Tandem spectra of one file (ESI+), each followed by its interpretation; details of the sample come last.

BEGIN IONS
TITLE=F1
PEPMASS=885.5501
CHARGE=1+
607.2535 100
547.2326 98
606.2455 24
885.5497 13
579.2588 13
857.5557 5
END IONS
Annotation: Tentatively Pheophytin-b, C=Cc1c(C)c2cc3nc(c4c5[nH]c(cc6nc(cc1[nH]2)C(C=O)=C6CC)c(C)c5C(=O)C4C(=O)OC)C(CCC(=O)OCC=C(C)CCCC(C)CCCC(C)CCCC(C)C)C3C or a related isomer (C55H72N4O6, [M+H]+). Likely class: Tetrapyrroles and derivatives. Observed at 8.2 min.
Peak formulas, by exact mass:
- m/z 885.5497 precursor
- m/z 857.5557 C54H73N4O5+ (CO lost)
- m/z 607.2535 C35H35N4O6+
- m/z 606.2455 C35H34N4O6+•
- m/z 579.2588 C34H35N4O5+
- m/z 547.2326 C33H31N4O4+
Candidates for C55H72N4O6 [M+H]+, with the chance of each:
- Pheophytin-b, C=Cc1c(C)c2cc3nc(c4c5[nH]c(cc6nc(cc1[nH]2)C(C=O)=C6CC)c(C)c5C(=O)C4C(=O)OC)C(CCC(=O)OCC=C(C)CCCC(C)CCCC(C)CCCC(C)C)C3C: 67%
- something else: 33%

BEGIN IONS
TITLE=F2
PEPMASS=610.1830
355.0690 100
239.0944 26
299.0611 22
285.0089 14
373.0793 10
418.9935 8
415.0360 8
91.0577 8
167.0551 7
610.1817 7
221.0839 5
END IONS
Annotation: Reads as siloxane background ion. Observed at 8.2 min.

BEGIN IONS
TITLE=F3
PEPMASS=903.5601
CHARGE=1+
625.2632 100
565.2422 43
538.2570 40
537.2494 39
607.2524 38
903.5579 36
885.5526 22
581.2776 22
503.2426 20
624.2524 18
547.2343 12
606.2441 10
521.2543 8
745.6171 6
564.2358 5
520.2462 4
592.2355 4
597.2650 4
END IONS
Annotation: Tentatively C=Cc1c(C)c2cc3nc(c4c5nc(cc6[nH]c(cc1[nH]2)c(C)c6CC)C(C)=C5C(=O)OC4(O)C(=O)OC)C(CCC(=O)OCC=C(C)CCCC(C)CCCC(C)CCCC(C)C)C3C or a related isomer (C55H74N4O7, [M+H]+). Likely class: Tetrapyrroles and derivatives. Observed at 8.2 min.
Peak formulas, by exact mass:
- m/z 903.5579 precursor
- m/z 885.5526 C55H73N4O6+ (H2O lost)
- m/z 625.2632 C35H37N4O7+
- m/z 581.2776 C36H39NO6+•
- m/z 565.2422 C33H33N4O5+
- m/z 547.2343 C33H31N4O4+
- m/z 538.2570 C34H36NO5+
- m/z 537.2494 C32H33N4O4+
- m/z 521.2543 C32H33N4O3+
Candidates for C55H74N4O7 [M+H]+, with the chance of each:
- C=Cc1c(C)c2cc3nc(c4c5nc(cc6[nH]c(cc1[nH]2)c(C)c6CC)C(C)=C5C(=O)OC4(O)C(=O)OC)C(CCC(=O)OCC=C(C)CCCC(C)CCCC(C)CCCC(C)C)C3C: 62%
- something else: 38%

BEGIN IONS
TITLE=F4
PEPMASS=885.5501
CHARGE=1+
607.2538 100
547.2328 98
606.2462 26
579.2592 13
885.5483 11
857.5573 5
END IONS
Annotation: Tentatively Pheophytin-b, C=Cc1c(C)c2cc3nc(c4c5[nH]c(cc6nc(cc1[nH]2)C(C=O)=C6CC)c(C)c5C(=O)C4C(=O)OC)C(CCC(=O)OCC=C(C)CCCC(C)CCCC(C)CCCC(C)C)C3C or a related isomer (C55H72N4O6, [M+H]+). Likely class: Tetrapyrroles and derivatives. Observed at 8.2 min.
Peak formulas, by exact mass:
- m/z 885.5483 precursor
- m/z 857.5573 C54H73N4O5+ (CO lost)
- m/z 607.2538 C35H35N4O6+
- m/z 606.2462 C35H34N4O6+•
- m/z 579.2592 C34H35N4O5+
- m/z 547.2328 C33H31N4O4+
Candidates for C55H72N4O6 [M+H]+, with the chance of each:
- Pheophytin-b, C=Cc1c(C)c2cc3nc(c4c5[nH]c(cc6nc(cc1[nH]2)C(C=O)=C6CC)c(C)c5C(=O)C4C(=O)OC)C(CCC(=O)OCC=C(C)CCCC(C)CCCC(C)CCCC(C)C)C3C: 67%
- something else: 33%

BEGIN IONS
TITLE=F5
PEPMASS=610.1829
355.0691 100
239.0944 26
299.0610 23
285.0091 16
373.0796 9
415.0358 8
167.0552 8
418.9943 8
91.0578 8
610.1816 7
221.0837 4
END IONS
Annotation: Reads as siloxane background ion. Observed at 8.2 min.

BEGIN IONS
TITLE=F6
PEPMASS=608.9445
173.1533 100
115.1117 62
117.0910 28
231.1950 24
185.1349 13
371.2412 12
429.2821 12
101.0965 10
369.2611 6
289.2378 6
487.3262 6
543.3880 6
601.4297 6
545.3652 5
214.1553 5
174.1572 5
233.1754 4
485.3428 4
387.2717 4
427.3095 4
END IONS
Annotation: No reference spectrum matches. Formula: undetermined. Low-mass fragments fit 173.1533 C10H21O2+, 117.0910 C6H13O2+, 115.1117 C7H15O+. Observed at 8.2 min.

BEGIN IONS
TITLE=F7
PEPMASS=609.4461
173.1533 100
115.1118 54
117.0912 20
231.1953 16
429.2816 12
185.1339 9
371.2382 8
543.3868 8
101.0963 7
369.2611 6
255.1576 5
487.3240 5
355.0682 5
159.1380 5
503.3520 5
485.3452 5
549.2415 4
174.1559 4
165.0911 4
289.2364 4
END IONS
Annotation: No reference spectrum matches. Formula: undetermined. Low-mass fragments fit 173.1533 C10H21O2+, 117.0912 C6H13O2+, 115.1118 C7H15O+, 101.0963 C6H13O+. Observed at 8.2 min.

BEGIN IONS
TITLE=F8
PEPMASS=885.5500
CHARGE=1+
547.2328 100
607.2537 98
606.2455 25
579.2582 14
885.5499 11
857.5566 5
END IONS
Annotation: Tentatively Pheophytin-b, C=Cc1c(C)c2cc3nc(c4c5[nH]c(cc6nc(cc1[nH]2)C(C=O)=C6CC)c(C)c5C(=O)C4C(=O)OC)C(CCC(=O)OCC=C(C)CCCC(C)CCCC(C)CCCC(C)C)C3C or a related isomer (C55H72N4O6, [M+H]+). Likely class: Tetrapyrroles and derivatives. Observed at 8.2 min.
Peak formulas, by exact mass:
- m/z 885.5499 precursor
- m/z 857.5566 C54H73N4O5+ (CO lost)
- m/z 607.2537 C35H35N4O6+
- m/z 606.2455 C35H34N4O6+•
- m/z 579.2582 C34H35N4O5+
- m/z 547.2328 C33H31N4O4+
Candidates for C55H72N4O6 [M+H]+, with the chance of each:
- Pheophytin-b, C=Cc1c(C)c2cc3nc(c4c5[nH]c(cc6nc(cc1[nH]2)C(C=O)=C6CC)c(C)c5C(=O)C4C(=O)OC)C(CCC(=O)OCC=C(C)CCCC(C)CCCC(C)CCCC(C)C)C3C: 67%
- something else: 33%

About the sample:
Organism or sample type: Rhaphiolepis umbellata
Mass spectrometer: Orbitrap Fusion
Study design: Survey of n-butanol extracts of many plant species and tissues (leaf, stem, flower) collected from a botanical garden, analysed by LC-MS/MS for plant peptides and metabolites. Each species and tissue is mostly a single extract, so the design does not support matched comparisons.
Setting: botanical garden, adult live plants
Material: stem
Title: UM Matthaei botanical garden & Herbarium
